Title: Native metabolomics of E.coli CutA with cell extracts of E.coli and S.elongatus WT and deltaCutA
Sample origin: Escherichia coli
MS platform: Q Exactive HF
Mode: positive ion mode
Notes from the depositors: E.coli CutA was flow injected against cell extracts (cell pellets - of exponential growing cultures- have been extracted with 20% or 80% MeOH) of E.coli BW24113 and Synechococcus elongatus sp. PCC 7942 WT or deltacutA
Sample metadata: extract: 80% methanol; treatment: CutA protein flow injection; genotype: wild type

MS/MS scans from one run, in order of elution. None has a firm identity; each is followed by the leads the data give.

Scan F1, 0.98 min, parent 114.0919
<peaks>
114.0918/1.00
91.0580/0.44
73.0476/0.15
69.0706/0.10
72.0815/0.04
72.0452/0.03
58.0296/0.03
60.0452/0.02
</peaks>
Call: Ion formula C6H12NO+; adduct and structure open. Possibly formed in the source.

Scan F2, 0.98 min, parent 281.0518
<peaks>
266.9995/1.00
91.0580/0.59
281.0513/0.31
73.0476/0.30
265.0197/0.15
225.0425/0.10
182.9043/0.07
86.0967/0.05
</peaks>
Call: Likely siloxane background ion.

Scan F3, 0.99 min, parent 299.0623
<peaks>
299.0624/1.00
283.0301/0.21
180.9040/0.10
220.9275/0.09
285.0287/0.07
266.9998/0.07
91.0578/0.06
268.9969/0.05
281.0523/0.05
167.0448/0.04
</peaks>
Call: Likely metal adduct ion.

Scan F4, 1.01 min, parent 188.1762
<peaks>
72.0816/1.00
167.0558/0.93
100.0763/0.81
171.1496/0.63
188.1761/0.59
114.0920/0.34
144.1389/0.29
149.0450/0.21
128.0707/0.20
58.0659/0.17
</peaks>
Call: [M+H]+ of C9H21N3O; a weak lead is N8-Acetylspermidine, CC(=O)NCCCCNCCCN or something close to it.
Peaks:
- 58.0659 = C3H8N+
- 72.0816 = C4H10N+
- 100.0763 = C5H10NO+
- 114.0920 = C6H12NO+
- 144.1389 = C8H18NO+
- 171.1496 = C9H19N2O+
- 188.1761 = C9H22N3O+ precursor
Structure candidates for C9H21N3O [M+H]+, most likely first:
- N1-Acetylspermidine, CC(=O)NCCCNCCCCN (0.21)
- N8-Acetylspermidine, CC(=O)NCCCCNCCCN (0.08)
- 5-amino-N-(4-aminobutyl)pentanamide, NCCCCNC(=O)CCCCN (0.04)
- not listed (0.67)

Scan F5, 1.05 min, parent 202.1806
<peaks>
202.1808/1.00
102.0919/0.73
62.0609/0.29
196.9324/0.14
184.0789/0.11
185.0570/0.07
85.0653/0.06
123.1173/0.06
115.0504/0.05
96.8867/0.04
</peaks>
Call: [M+H]+ of C11H23NO2, probably 4-Hydroxy-1-(2-hydroxyethyl)-2,2,6,6-tetramethylpiperidine, CC1(C)CC(O)CC(C)(C)N1CCO. Likely class: Piperidines.
Peaks:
- 62.0609 = C2H8NO+
- 85.0653 = C5H9O+
- 102.0919 = C5H12NO+
- 123.1173 = C9H15+
- 202.1808 = C11H24NO2+ precursor
Structure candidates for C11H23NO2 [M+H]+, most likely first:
- 4-Hydroxy-1-(2-hydroxyethyl)-2,2,6,6-tetramethylpiperidine, CC1(C)CC(O)CC(C)(C)N1CCO (0.76)
- 1-(2-hydroxyethyl)-2,2,5,6-tetramethylpiperidin-4-ol, CC1C(O)CC(C)(C)N(CCO)C1C (0.04)
- 1-(2-hydroxyethyl)-2,2,5,5-tetramethylpiperidin-4-ol, CC1(C)CN(CCO)C(C)(C)CC1O (0.04)
- not listed (0.16)

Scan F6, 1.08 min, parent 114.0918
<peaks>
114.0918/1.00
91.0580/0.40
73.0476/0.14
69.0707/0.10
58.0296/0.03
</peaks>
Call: Ion formula C6H12NO+; adduct and structure open.

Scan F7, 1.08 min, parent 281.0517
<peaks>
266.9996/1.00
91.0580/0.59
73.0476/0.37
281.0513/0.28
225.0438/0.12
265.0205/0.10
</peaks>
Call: Likely siloxane background ion.

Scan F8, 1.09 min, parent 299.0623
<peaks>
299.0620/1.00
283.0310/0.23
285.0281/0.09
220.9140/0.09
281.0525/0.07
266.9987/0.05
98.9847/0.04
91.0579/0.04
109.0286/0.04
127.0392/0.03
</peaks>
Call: Likely metal adduct ion.

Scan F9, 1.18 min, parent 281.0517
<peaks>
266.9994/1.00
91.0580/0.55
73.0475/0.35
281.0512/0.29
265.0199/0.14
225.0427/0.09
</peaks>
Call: Likely siloxane background ion.

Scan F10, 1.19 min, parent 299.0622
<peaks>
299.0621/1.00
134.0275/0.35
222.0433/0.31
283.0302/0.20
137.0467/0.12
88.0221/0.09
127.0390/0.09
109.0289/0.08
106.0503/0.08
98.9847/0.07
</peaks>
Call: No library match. No formula scored well. Low-mass fragments fit 137.0467 C5H5N4O+, 127.0390 C6H7O3+, 106.0503 C3H8NO3+.

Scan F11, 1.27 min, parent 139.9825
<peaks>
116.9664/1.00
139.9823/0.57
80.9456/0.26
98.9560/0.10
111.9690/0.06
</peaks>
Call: Likely inorganic or metal-containing ion.

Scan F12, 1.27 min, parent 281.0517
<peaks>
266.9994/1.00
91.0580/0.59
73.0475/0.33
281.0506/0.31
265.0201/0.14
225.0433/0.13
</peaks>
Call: Likely siloxane background ion.

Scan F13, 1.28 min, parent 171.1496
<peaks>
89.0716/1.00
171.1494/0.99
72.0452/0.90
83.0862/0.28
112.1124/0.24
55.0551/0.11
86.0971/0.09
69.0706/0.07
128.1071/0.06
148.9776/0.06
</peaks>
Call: Likely formula C9H18N2O ([M+H]+, ion C9H19N2O+).
Peaks:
- 55.0551 = C4H7+
- 69.0706 = C5H9+
- 72.0452 = C3H6NO+
- 83.0862 = C6H11+
- 86.0971 = C5H12N+
- 89.0716 = C3H9N2O+
- 112.1124 = C7H14N+
- 128.1071 = C7H14NO+
- 171.1494 = C9H19N2O+ precursor
Structure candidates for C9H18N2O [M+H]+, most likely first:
- 3-Cyclohexyl-1,1-dimethylurea, CN(C)C(=O)NC1CCCCC1 (0.28)
- not listed (0.72)

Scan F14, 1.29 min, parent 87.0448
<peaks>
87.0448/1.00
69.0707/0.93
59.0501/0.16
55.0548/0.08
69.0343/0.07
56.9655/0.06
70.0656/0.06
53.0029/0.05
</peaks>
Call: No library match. No formula scored well. Losses from the precursor: CO to 59.0501. Low-mass fragments fit 55.0548 C4H7+.

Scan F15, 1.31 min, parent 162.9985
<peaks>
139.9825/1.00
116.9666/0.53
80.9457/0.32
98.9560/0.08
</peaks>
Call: Likely inorganic or metal-containing ion.

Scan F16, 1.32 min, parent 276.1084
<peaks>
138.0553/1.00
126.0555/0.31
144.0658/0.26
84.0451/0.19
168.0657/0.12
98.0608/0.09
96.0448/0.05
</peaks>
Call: [M+H-H2O]+ of C11H19NO8, probably N-Acetylmuramic Acid, CC(=O)NC1C(O)OC(CO)C(O)C1OC(C)C(=O)O.
Peaks:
- 84.0451 = C4H6NO+
- 96.0448 = C5H6NO+
- 98.0608 = C5H8NO+
- 126.0555 = C6H8NO2+
- 138.0553 = C7H8NO2+
- 144.0658 = C6H10NO3+
- 168.0657 = C8H10NO3+
Structure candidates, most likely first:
- N-Acetylmuramic Acid, CC(=O)NC1C(O)OC(CO)C(O)C1OC(C)C(=O)O as [M+H-H2O]+ (0.77)
- CC(O)=NC1C2OCC(O2)C(O)C1OC(C)C(=O)O as [M+H]+ (0.13)
- not listed (0.10)

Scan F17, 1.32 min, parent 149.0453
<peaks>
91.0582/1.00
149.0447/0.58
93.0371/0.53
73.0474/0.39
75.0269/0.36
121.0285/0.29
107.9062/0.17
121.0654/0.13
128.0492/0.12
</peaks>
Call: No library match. No formula scored well. Low-mass fragments fit 121.0285 C7H5O2+.

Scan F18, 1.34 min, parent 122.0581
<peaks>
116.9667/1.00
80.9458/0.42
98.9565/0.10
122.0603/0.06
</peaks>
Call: Likely inorganic or metal-containing ion.

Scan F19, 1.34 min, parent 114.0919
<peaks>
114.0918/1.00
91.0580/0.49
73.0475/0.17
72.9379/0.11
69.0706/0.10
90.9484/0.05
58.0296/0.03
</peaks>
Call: Ion formula C6H12NO+; adduct and structure open.

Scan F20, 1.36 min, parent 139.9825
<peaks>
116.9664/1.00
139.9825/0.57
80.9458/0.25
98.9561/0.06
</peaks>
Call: Likely inorganic or metal-containing ion.

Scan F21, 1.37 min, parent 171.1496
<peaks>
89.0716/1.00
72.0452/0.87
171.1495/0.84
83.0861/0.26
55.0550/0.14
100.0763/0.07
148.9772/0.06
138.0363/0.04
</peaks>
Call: Likely formula C9H18N2O ([M+H]+, ion C9H19N2O+).
Peaks:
- 55.0550 = C4H7+
- 72.0452 = C3H6NO+
- 83.0861 = C6H11+
- 89.0716 = C3H9N2O+
- 100.0763 = C5H10NO+
- 171.1495 = C9H19N2O+ precursor
Structure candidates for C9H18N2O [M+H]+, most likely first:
- 3-Cyclohexyl-1,1-dimethylurea, CN(C)C(=O)NC1CCCCC1 (0.28)
- not listed (0.72)

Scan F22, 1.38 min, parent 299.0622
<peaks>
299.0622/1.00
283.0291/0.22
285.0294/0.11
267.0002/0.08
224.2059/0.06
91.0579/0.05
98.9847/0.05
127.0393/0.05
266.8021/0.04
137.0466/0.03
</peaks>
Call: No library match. No formula scored well. Low-mass fragments fit 137.0466 C5H5N4O+, 127.0393 C6H7O3+.

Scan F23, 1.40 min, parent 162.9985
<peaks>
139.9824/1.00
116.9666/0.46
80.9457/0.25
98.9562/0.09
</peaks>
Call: Likely inorganic or metal-containing ion.

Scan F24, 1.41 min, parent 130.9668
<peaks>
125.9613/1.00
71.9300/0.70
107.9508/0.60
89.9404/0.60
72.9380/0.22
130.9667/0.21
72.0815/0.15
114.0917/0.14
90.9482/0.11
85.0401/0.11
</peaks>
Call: Likely inorganic or metal-containing ion.

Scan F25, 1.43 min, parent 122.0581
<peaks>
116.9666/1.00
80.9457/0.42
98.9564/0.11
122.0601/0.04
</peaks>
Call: Likely inorganic or metal-containing ion.

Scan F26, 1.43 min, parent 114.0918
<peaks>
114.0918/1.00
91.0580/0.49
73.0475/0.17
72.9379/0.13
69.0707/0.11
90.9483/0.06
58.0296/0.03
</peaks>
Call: Ion formula C6H12NO+; adduct and structure open. Possibly formed in the source.

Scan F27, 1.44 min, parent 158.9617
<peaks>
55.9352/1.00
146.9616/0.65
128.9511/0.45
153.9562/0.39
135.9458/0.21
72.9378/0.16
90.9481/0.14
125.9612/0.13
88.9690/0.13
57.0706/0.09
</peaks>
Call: Likely inorganic or metal-containing ion.

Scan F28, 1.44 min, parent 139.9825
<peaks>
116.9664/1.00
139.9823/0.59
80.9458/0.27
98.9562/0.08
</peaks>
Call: Likely inorganic or metal-containing ion.

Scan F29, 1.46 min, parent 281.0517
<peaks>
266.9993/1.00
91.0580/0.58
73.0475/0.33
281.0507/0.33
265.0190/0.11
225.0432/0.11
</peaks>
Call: Likely siloxane background ion.

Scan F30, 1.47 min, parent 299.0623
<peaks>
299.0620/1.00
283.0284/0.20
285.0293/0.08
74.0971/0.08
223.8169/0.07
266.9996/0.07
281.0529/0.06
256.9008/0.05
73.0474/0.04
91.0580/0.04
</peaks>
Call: Likely metal adduct ion.
